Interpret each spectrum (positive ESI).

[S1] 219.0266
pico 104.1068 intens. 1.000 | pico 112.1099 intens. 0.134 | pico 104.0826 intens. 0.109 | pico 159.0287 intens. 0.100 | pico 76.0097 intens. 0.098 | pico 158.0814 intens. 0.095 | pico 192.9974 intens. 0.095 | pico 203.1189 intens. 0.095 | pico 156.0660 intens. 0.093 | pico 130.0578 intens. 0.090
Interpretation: No confident formula. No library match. RT = 0.3 min

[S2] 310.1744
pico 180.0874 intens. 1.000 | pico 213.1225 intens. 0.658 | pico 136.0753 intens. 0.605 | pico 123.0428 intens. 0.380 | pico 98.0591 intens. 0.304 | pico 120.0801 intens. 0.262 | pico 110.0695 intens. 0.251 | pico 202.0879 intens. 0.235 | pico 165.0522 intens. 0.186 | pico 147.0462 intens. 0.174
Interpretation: Fragments with one fitting formula: 120.0801 C8H10N+. No confident formula. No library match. RT = 0.6 min

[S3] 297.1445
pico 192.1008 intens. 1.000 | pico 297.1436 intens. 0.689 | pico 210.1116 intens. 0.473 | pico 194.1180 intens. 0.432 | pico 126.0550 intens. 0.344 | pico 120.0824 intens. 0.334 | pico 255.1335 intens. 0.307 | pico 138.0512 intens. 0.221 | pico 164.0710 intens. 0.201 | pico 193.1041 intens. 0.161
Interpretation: Ion C14H21N2O5+, likely [M+H]+ of C14H20N2O5; structure open. This scan alone may not settle the call. RT = 0.6 min.
Fragment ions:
126.0550 = C6H8NO2+ loss of C8H13NO3
192.1008 = C11H14NO2+ loss of C3H7NO3
194.1180 = C11H16NO2+ loss of C3H5NO3
210.1116 = C11H16NO3+ loss of C3H5NO2
255.1335 = C12H19N2O4+ loss of C2H2O
297.1436 = precursor

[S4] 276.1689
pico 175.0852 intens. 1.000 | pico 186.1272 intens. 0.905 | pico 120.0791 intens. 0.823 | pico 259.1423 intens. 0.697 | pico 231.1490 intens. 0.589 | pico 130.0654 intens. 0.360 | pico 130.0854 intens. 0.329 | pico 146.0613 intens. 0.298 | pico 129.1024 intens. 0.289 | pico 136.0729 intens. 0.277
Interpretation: Losses from the precursor: NH3 to 259.1423. Formula candidates: C15H22N3O2+ (score 0.73, explains 79%). If right, neutral C15H21N3O2, [M+H]+. If C15H22N3O2+: fragment formulas: 259.1423 C15H19N2O2+, 231.1490 C14H19N2O+, 186.1272 C13H16N+, 175.0852 C10H11N2O+, 130.0854 C6H12NO2+, 130.0654 C9H8N+, 120.0791 C8H10N+. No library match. RT = 0.7 min

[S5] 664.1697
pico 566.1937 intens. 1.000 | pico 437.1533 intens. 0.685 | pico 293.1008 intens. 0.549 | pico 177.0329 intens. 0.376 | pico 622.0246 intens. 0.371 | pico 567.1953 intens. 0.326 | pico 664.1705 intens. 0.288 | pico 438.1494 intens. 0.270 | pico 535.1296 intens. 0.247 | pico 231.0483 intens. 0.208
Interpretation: Losses from the precursor: H3PO4 to 566.1937. No confident formula. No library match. RT = 0.7 min

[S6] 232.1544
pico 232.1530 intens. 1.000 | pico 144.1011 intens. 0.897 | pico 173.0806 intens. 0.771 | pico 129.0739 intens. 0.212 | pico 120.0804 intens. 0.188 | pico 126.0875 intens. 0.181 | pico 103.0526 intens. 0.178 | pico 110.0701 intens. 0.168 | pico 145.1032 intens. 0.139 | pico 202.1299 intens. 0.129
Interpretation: Ion formula probably C11H22NO4+. RT = 0.8 min

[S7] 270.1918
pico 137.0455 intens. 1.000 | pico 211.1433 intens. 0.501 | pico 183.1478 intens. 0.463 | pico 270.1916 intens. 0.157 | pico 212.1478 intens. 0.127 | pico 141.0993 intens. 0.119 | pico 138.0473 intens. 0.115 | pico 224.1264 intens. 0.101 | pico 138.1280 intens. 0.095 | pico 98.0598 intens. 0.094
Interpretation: Tentatively cyclo(L-Leu-Arg), CC(C)CC1NC(=O)C(CCCNC(=N)N)NC1=O or a related isomer (C12H23N5O2, [M+H]+). This scan alone may not settle the call. RT = 0.8 min.
Fragment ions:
98.0598 = C5H8NO+ loss of C7H16N4O
137.0455 = C5H5N4O+ loss of C7H19NO
138.1280 = C9H16N+ loss of C3H8N4O2
183.1478 = C10H19N2O+ loss of C2H5N3O
211.1433 = C11H19N2O2+ loss of CH5N3
224.1264 = C10H16N4O2+•
270.1916 = precursor
Chance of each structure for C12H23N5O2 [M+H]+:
0.56 cyclo(L-Leu-Arg), CC(C)CC1NC(=O)C(CCCNC(=N)N)NC1=O
0.05 CCC(C)C1NC(=O)C(CCCNC(=N)N)NC1=O (in silico)
0.39 something else

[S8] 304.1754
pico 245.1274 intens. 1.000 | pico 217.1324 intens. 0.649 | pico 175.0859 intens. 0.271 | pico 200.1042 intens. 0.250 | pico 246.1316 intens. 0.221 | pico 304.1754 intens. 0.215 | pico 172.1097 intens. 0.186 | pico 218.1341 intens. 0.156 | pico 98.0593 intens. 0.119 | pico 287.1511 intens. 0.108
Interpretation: Likely N=C(N)NCCCC1NC(=O)C(Cc2ccccc2)NC1=O or a close isomer (C15H21N5O2, [M+H]+). Likely class: Carboxylic acids and derivatives. RT = 0.9 min.
Fragment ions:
98.0593 = C5H8NO+
175.0859 = C10H11N2O+ loss of C5H11N3O
200.1042 = C11H12N4+•
217.1324 = C13H17N2O+ loss of C2H5N3O
245.1274 = C14H17N2O2+ loss of CH5N3
304.1754 = precursor
Chance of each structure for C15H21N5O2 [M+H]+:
0.76 N=C(N)NCCCC1NC(=O)C(Cc2ccccc2)NC1=O
0.24 something else

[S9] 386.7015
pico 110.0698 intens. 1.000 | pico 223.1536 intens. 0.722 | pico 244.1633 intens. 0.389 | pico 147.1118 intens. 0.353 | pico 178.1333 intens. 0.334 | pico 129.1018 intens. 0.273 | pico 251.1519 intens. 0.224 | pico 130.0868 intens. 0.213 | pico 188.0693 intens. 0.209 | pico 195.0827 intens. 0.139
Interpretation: Fragments with one fitting formula: 130.0868 C6H12NO2+. No confident formula. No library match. RT = 0.9 min

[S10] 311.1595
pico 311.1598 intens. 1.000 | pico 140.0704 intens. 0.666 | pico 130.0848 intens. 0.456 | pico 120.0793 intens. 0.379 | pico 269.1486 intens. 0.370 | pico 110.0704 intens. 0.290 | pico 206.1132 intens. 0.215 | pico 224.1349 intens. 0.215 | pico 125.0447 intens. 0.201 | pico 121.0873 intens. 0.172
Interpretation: Losses from the precursor: C2H2O to 269.1486. Formula candidates: C15H23N2O5+ (score 0.32, explains 70%). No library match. RT = 1.0 min

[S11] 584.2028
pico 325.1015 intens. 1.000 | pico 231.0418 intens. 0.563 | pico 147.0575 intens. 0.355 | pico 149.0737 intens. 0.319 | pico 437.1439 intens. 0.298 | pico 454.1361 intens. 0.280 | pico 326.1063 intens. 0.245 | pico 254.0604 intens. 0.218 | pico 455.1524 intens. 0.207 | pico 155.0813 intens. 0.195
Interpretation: No confident formula. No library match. RT = 1.1 min

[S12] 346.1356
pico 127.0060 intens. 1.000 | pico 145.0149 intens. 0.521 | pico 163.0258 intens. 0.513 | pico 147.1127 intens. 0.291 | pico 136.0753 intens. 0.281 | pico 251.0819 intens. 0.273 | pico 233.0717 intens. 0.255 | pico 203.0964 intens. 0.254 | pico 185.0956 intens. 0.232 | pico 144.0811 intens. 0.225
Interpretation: Ion formula probably C15H21N3NaO5+. This ion alone may not settle the call. RT = 1.3 min.
Fragment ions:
136.0753 = C8H10NO+
144.0811 = C10H10N+
185.0956 = C13H13O+ loss of C2H8N3NaO4
251.0819 = C15H11N2O2+ loss of H10NNaO3

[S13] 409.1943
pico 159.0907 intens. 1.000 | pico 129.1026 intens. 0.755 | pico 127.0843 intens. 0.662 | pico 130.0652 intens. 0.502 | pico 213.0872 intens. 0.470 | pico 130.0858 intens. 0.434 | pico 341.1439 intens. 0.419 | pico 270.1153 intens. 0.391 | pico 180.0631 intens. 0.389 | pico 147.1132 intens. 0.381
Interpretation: Fragments with one fitting formula: 159.0907 C10H11N2+, 130.0652 C9H8N+. No confident formula. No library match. RT = 1.3 min

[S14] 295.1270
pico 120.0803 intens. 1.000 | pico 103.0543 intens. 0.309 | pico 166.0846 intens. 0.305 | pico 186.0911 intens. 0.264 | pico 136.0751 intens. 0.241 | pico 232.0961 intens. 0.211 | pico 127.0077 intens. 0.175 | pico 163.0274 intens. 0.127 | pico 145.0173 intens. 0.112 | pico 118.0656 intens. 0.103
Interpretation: [M+H]+ of C14H18N2O5, probably Glutamylphenylalanine, NC(CCC(=O)NC(Cc1ccccc1)C(=O)O)C(=O)O. RT = 1.3 min.
Fragment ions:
103.0543 = C8H7+ loss of C6H12N2O5
118.0656 = C8H8N+ loss of C6H11NO5
120.0803 = C8H10N+ phenylalanine immonium
136.0751 = C8H10NO+ loss of C6H9NO4
166.0846 = C9H12NO2+ (*NC(Cc1ccccc1)C(=O)O)
186.0911 = C12H12NO+ loss of C2H7NO4
232.0961 = C13H14NO3+ loss of CH5NO2
Chance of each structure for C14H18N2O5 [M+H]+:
0.81 Glutamylphenylalanine, NC(CCC(=O)NC(Cc1ccccc1)C(=O)O)C(=O)O
0.19 something else

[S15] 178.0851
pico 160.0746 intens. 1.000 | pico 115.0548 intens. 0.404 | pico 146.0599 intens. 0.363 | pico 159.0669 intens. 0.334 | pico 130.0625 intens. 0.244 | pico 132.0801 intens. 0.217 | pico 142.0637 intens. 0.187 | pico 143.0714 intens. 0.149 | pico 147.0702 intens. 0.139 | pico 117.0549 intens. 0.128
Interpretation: Tentatively 5-Hydroxytryptophol, OCCc1c[nH]c2ccc(O)cc12 (C10H11NO2, [M+H]+). RT = 1.3 min.
Fragment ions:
115.0548 = C9H7+ loss of CH5NO2
132.0801 = C9H10N+ loss of CH2O2
142.0637 = C10H8N+ loss of 2 H2O
143.0714 = C10H9N+•
146.0599 = C9H8NO+ loss of CH4O
159.0669 = C10H9NO+•
160.0746 = C10H10NO+ loss of H2O
Chance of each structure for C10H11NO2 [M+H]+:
0.58 5-Hydroxytryptophol, OCCc1c[nH]c2ccc(O)cc12
0.03 3-(2-hydroxyethyl)-1H-indol-6-ol, OCCc1c[nH]c2cc(O)ccc12
0.39 something else

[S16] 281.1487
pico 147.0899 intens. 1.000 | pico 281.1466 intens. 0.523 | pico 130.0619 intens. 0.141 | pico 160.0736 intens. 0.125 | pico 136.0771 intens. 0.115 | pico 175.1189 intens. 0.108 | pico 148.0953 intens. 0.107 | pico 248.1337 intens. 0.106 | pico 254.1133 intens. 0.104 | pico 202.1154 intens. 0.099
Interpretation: Ion formula probably C14H21N2O4+. The call may need more than this one scan. RT = 1.4 min.
Fragment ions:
147.0899 = C9H11N2+ loss of C5H10O4
281.1466 = precursor

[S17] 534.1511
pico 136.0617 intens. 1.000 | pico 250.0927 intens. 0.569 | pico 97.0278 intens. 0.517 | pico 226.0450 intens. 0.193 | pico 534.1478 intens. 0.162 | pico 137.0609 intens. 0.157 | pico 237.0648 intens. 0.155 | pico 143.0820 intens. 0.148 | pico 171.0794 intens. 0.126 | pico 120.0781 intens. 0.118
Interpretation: Ion formula probably C21H25N7O8P+. Likely class: Purine nucleotides. RT = 1.6 min.
Fragment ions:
97.0278 = C5H5O2+
534.1478 = precursor
Chance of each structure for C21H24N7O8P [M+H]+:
0.40 Tryptophanyl-5'amp, Nc1ncnc2c1ncn2C1OC(COP(=O)(O)OC(=O)C(N)Cc2c[nH]c3ccccc23)C(O)C1O
0.60 something else

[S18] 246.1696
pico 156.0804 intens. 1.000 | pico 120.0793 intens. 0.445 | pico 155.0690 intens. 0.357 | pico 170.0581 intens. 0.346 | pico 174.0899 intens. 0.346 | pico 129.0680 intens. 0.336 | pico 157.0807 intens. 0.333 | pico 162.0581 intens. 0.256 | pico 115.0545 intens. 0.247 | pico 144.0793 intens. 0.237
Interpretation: No confident formula. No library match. RT = 1.6 min

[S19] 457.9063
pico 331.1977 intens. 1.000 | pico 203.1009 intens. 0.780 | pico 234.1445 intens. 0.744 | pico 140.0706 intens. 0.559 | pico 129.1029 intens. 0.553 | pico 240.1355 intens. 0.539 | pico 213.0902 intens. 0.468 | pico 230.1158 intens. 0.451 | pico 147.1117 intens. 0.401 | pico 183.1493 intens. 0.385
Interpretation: Fragments with one fitting formula: 147.1117 C6H15N2O2+, 140.0706 C7H10NO2+. No confident formula. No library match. RT = 1.7 min

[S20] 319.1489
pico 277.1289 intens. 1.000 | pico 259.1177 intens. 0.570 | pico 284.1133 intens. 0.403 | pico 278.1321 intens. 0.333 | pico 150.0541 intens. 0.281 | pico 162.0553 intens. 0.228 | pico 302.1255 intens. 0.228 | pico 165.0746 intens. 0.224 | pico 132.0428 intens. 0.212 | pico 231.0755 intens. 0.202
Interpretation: No confident formula. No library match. RT = 1.8 min

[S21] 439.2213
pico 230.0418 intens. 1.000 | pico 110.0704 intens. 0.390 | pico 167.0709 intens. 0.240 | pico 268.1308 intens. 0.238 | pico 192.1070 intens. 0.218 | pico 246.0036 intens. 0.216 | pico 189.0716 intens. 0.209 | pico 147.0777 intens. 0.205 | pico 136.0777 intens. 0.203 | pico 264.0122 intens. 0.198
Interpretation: No confident formula. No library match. RT = 1.9 min

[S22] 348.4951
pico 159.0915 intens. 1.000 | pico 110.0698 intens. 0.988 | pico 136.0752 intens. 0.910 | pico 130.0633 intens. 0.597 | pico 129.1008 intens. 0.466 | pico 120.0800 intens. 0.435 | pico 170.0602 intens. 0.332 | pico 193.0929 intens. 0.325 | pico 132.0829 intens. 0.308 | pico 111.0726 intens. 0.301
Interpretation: Fragments with one fitting formula: 120.0800 C8H10N+. No confident formula. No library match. RT = 2.0 min

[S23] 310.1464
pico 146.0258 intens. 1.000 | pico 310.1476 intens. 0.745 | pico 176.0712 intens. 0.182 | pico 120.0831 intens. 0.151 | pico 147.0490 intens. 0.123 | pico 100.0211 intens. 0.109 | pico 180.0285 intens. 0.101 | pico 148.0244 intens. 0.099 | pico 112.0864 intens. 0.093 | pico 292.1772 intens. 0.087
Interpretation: Ion formula probably C16H24NO3S+. RT = 2.2 min.
Fragment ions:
100.0211 = C4H6NS+
120.0831 = C5H14NS+ loss of C11H10O3
146.0258 = C5H8NO2S+ loss of C11H16O
310.1476 = precursor
Chance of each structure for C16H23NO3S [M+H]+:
0.10 CCC(C)(C)c1ccc(OCC2NC(C(=O)O)CS2)cc1
0.90 something else

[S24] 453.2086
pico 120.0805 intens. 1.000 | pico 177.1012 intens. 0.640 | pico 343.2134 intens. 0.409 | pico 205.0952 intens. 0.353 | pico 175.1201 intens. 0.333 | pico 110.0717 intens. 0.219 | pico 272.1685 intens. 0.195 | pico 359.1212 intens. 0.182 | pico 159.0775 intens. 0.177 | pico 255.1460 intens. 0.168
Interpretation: Fragments with one fitting formula: 120.0805 C8H10N+. No confident formula. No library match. RT = 2.3 min

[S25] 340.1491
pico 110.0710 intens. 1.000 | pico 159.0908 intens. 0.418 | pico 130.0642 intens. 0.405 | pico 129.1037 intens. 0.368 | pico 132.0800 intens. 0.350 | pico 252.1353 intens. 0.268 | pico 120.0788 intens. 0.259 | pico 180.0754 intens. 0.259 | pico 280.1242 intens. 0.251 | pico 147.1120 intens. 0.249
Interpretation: Fragments with one fitting formula: 159.0908 C10H11N2+, 132.0800 C9H10N+, 130.0642 C9H8N+. No confident formula. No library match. RT = 2.3 min

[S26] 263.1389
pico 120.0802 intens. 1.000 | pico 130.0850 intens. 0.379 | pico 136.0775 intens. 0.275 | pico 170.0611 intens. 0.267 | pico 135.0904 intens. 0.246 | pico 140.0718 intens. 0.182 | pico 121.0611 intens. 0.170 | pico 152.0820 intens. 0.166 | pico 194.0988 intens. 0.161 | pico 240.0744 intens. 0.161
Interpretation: Ion formula probably C14H19N2O3+. Some main peaks are unassigned, so the spectrum may be mixed. RT = 2.3 min

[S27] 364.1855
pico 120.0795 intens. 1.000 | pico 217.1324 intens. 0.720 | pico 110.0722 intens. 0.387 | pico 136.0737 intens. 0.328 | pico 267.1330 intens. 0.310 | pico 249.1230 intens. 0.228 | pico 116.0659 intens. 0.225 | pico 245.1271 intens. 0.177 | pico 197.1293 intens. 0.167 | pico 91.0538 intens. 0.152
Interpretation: Ion formula probably C18H26N3O5+. RT = 2.4 min.
Fragment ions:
91.0538 = C7H7+
120.0795 = C8H10N+
217.1324 = C13H17N2O+ loss of C5H9NO4
245.1271 = C14H17N2O2+ loss of C4H9NO3
249.1230 = C13H17N2O3+ loss of C5H9NO2
267.1330 = C13H19N2O4+ loss of C5H7NO
Chance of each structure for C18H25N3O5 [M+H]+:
0.34 Pro-Phe-Thr, CC(O)C(NC(=O)C(Cc1ccccc1)NC(=O)C1CCCN1)C(=O)O
0.66 something else

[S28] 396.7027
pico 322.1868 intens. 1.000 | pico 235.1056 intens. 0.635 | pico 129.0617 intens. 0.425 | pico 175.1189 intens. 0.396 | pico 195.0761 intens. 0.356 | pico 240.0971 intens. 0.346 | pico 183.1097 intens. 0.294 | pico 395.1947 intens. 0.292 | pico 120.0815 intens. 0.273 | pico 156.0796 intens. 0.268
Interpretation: Fragments with one fitting formula: 156.0796 C11H10N+. No confident formula. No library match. RT = 2.4 min

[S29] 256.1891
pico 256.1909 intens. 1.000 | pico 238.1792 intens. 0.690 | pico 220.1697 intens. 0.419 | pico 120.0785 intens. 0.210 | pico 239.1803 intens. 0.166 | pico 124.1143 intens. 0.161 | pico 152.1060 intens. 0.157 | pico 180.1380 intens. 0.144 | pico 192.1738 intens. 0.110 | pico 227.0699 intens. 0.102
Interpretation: Ion formula probably C14H26NO3+. RT = 2.4 min.
Fragment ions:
152.1060 = C9H14NO+ loss of C5H12O2
180.1380 = C11H18NO+ loss of C3H8O2
192.1738 = C13H22N+ loss of CH2O2 + H2O
220.1697 = C14H22NO+ loss of 2 H2O
238.1792 = C14H24NO2+ loss of H2O
256.1909 = precursor

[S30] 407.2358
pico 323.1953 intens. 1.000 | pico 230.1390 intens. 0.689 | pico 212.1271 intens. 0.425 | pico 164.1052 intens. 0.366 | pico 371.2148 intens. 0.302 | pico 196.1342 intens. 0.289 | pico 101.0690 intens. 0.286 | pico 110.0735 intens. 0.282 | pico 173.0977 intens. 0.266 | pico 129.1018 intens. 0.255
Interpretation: Losses from the precursor: 2 H2O to 371.2148. No confident formula. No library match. RT = 2.5 min

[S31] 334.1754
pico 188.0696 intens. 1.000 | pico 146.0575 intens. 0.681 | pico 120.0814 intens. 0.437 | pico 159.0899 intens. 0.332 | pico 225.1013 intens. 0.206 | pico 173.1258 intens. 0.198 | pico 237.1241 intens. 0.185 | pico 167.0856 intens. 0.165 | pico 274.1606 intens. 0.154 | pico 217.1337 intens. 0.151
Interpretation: Ion formula probably C17H24N3O4+. RT = 2.5 min.
Fragment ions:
159.0899 = C10H11N2+ loss of C7H13NO4
167.0856 = C13H11+ loss of C4H13N3O4
188.0696 = C11H10NO2+ loss of C6H14N2O2
217.1337 = C13H17N2O+ loss of C4H7NO3
225.1013 = C14H13N2O+ loss of C3H11NO3
237.1241 = C15H15N3+•

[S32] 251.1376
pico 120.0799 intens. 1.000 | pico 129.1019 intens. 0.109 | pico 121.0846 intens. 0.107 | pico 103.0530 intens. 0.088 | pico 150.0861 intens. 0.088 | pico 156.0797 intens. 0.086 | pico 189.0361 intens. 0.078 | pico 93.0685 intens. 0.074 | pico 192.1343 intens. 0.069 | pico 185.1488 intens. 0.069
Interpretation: Ion formula probably C13H19N2O3+. Likely class: Carboxylic acids and derivatives. RT = 2.5 min.
Fragment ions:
93.0685 = C7H9+ loss of C6H10N2O3
103.0530 = C8H7+ loss of C5H12N2O3
120.0799 = C8H10N+ loss of C5H9NO3
156.0797 = C11H10N+ loss of C2H9NO3

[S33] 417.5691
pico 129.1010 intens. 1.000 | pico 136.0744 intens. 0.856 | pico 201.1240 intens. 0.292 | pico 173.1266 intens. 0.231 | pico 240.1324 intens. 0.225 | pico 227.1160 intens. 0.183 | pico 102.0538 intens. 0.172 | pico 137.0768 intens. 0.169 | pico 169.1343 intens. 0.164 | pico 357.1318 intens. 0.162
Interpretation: Fragments with one fitting formula: 102.0538 C4H8NO2+. No confident formula. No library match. RT = 2.6 min

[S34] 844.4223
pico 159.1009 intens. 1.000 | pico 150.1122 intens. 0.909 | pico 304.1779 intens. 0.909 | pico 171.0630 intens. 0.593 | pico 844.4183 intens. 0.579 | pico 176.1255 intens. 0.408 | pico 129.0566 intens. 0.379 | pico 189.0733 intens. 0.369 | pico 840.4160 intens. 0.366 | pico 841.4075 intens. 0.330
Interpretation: Fragments with one fitting formula: 150.1122 C6H16NO3+. No confident formula. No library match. RT = 2.6 min

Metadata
Organism or sample type: Mus musculus
Mass spectrometer: maXis
Preparation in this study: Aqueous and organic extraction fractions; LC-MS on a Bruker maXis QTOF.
Extract: aqueous
Title: Mouse dataset
Repository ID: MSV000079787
